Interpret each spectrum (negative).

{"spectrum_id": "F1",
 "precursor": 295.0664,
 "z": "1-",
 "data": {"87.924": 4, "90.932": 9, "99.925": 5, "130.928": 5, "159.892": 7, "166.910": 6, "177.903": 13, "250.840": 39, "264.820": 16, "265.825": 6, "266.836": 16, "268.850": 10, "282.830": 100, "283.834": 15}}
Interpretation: Reads as inorganic or metal-containing ion. The spectrum may be mixed. Observed at 1.1 min. Energy setting: 40.

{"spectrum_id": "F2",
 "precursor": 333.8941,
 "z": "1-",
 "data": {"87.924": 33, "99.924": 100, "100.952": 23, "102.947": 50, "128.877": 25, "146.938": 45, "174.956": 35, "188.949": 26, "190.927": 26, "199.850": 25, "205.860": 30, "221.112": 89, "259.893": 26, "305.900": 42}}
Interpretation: Reads as inorganic or metal-containing ion. Observed at 1.1 min. Energy setting: 40.

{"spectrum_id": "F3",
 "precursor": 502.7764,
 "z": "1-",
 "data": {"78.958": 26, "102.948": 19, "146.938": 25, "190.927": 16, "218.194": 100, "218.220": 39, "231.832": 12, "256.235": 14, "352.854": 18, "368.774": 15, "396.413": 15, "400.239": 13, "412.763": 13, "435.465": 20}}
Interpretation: Reads as inorganic or metal-containing ion. A better scan would help confirm this. The spectrum may be mixed. Observed at 1.1 min. Energy setting: 40.

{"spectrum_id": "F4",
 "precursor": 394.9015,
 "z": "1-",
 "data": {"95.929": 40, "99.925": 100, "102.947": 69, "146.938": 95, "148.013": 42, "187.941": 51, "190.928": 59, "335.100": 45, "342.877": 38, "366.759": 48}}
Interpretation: Reads as inorganic or metal-containing ion. The spectrum may be mixed. Observed at 1.1 min. Energy setting: 40.

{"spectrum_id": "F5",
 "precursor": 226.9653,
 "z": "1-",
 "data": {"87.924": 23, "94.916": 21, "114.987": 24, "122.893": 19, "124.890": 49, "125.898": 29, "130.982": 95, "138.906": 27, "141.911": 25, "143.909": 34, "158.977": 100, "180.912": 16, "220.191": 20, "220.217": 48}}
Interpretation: Reads as inorganic or metal-containing ion. Observed at 1.1 min. Energy setting: 40.

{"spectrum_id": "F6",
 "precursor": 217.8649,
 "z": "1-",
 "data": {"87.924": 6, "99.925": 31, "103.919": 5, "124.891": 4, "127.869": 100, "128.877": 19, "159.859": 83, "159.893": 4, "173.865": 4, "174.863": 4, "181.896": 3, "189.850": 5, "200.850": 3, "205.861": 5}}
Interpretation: Reads as inorganic or metal-containing ion. Observed at 1.1 min. Energy setting: 40.

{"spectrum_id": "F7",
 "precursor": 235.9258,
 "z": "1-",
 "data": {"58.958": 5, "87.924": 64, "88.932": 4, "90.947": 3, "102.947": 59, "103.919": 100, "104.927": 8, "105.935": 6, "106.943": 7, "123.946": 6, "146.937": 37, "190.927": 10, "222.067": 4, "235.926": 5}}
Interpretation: Reads as inorganic or metal-containing ion. Observed at 1.1 min. Energy setting: 40.

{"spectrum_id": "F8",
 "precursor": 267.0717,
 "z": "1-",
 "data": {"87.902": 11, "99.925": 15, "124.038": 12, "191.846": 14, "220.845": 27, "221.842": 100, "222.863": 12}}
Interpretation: Reads as inorganic or metal-containing ion. A better scan would help confirm this. Observed at 1.1 min. Energy setting: 40.

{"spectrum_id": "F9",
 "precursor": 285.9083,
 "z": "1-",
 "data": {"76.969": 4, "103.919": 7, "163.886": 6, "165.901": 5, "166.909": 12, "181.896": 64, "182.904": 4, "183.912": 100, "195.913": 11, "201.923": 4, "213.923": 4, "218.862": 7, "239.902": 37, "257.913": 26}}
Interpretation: Reads as inorganic or metal-containing ion. Observed at 1.0 min. Energy setting: 40.

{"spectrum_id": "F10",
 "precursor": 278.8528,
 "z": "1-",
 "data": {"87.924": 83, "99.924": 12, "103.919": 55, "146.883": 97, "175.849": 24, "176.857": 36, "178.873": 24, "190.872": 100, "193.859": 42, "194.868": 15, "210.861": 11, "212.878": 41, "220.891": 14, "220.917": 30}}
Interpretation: Reads as inorganic or metal-containing ion. Observed at 1.0 min. Energy setting: 40.

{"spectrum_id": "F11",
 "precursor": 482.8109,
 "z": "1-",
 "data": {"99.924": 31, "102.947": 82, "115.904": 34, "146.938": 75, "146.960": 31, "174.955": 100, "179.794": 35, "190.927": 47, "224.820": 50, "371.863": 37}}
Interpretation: Reads as inorganic or metal-containing ion. The spectrum may be mixed. Observed at 1.1 min. Energy setting: 40.

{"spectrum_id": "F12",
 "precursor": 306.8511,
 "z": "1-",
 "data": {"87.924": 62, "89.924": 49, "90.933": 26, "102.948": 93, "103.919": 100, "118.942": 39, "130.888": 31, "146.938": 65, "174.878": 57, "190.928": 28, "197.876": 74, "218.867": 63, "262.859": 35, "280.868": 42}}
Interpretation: Reads as inorganic or metal-containing ion. Observed at 1.1 min. Energy setting: 40.

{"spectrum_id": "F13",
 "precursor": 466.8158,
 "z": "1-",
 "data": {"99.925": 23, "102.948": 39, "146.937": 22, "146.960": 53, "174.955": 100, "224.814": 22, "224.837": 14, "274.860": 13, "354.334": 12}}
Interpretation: Reads as inorganic or metal-containing ion. The spectrum may be mixed. Observed at 1.1 min. Energy setting: 40.

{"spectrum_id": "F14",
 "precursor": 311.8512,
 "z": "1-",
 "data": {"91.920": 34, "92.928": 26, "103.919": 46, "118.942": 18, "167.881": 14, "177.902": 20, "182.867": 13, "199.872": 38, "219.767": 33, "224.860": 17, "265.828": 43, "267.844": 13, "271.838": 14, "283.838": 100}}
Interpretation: Reads as inorganic or metal-containing ion. Observed at 1.0 min. Energy setting: 40.

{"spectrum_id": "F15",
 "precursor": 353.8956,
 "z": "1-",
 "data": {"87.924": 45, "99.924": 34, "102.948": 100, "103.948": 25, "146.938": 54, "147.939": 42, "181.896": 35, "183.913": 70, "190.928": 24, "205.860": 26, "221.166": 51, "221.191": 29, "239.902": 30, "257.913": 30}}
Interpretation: Reads as inorganic or metal-containing ion. The spectrum may be mixed. Observed at 1.0 min. Energy setting: 40.

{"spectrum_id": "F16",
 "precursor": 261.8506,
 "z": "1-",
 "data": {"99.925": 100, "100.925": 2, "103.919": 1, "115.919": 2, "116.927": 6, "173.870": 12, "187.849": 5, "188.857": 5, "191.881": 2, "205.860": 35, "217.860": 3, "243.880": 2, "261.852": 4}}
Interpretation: Reads as inorganic or metal-containing ion. Observed at 1.1 min. Energy setting: 40.

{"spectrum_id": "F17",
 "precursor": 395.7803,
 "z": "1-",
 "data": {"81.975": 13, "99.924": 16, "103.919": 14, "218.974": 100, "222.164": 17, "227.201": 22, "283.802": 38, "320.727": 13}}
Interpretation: Reads as inorganic or metal-containing ion. Observed at 1.0 min. Energy setting: 40.

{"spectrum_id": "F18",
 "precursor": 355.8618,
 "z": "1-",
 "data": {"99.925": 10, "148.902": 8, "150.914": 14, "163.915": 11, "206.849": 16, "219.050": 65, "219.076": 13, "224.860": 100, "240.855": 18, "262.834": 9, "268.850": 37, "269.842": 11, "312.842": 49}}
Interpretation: Reads as inorganic or metal-containing ion. Observed at 1.0 min. Energy setting: 40.

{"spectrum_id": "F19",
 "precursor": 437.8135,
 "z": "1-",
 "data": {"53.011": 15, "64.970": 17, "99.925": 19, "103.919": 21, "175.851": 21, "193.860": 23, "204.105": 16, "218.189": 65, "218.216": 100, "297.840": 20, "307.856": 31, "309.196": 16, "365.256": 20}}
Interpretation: Reads as inorganic or metal-containing ion. A better scan would help confirm this. Observed at 1.1 min. Energy setting: 40.

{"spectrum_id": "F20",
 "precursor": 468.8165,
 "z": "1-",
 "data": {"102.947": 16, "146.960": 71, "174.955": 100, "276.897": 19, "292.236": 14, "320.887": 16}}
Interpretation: Reads as inorganic or metal-containing ion. Observed at 1.1 min. Energy setting: 40.

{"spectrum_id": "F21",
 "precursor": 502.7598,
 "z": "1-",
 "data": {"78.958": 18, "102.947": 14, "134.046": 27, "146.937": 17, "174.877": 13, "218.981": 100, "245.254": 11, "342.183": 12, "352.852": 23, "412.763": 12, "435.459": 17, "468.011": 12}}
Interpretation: Reads as inorganic or metal-containing ion. The spectrum may be mixed. Observed at 1.1 min. Energy setting: 40.

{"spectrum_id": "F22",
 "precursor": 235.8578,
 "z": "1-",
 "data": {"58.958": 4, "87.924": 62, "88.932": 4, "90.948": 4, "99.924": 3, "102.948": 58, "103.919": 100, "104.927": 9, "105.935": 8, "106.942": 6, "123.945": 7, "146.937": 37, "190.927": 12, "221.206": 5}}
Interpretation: Reads as inorganic or metal-containing ion. The spectrum may be mixed. Observed at 1.0 min. Energy setting: 40.

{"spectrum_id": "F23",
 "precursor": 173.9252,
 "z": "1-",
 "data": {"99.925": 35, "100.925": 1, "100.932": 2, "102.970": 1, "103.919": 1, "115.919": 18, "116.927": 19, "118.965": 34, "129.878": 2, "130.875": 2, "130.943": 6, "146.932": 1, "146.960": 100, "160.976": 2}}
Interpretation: Reads as inorganic or metal-containing ion. Observed at 1.1 min. Energy setting: 40.

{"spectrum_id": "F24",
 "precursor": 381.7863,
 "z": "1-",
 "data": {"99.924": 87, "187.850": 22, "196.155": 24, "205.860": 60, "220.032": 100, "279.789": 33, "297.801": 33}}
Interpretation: Reads as inorganic or metal-containing ion. Observed at 1.0 min. Energy setting: 40.

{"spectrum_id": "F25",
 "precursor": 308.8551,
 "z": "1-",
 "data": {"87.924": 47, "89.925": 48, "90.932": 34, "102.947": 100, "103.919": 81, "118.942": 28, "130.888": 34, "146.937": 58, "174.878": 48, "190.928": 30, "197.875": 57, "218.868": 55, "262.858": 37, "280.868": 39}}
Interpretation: Reads as inorganic or metal-containing ion. The spectrum may be mixed. Observed at 1.0 min. Energy setting: 40.

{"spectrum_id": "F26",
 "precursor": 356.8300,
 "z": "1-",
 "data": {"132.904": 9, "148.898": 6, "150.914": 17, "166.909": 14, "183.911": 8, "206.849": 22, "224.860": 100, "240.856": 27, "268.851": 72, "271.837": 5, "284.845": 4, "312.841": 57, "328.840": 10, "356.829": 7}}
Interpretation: Reads as inorganic or metal-containing ion. Observed at 1.0 min. Energy setting: 40.

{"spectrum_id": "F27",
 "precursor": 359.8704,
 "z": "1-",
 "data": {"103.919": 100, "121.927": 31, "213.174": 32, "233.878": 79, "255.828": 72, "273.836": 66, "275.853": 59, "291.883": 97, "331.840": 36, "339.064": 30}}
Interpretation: Reads as inorganic or metal-containing ion. Observed at 1.1 min. Energy setting: 40.

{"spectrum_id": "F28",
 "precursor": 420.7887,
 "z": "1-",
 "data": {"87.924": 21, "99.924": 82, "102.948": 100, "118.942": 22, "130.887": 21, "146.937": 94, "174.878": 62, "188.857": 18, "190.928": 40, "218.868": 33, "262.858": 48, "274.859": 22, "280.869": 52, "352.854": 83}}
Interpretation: Reads as inorganic or metal-containing ion. The spectrum may be mixed. Observed at 1.0 min. Energy setting: 40.

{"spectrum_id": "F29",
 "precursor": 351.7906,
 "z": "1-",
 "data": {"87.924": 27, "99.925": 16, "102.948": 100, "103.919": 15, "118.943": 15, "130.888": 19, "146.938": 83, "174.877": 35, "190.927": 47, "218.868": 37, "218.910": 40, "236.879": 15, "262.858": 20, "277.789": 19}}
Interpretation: Reads as inorganic or metal-containing ion. The spectrum may be mixed. Observed at 1.1 min. Energy setting: 40.

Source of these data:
Species: Edwardsiella tarda
Mass spectrometer: Agilent 6470A
Material: Bacterial cells
Strain: ATCC 15947
Medium: M9 minimal medium
Treatment: exogenous L-arginine
Time: 5 h
Sample: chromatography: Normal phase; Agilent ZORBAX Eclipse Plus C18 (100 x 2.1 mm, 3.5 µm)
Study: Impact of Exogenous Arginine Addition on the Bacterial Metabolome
